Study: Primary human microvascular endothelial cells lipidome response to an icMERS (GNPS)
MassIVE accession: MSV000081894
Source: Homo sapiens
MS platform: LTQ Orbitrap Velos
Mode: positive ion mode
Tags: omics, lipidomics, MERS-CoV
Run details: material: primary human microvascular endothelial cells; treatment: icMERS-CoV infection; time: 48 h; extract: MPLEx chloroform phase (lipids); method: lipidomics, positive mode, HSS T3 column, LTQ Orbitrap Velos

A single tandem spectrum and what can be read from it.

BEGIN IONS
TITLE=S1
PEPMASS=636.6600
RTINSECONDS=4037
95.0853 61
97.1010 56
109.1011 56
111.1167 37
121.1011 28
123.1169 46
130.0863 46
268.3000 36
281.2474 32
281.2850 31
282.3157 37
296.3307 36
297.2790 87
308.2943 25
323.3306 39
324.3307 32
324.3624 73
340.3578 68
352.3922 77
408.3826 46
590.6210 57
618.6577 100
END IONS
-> By mass alone: 130.0863 C6H12NO2+, 123.1169 C9H15+, 121.1011 C9H13+, 111.1167 C8H15+, 109.1011 C8H13+, 97.1010 C7H13+, 95.0853 C7H11+. No confident formula. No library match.
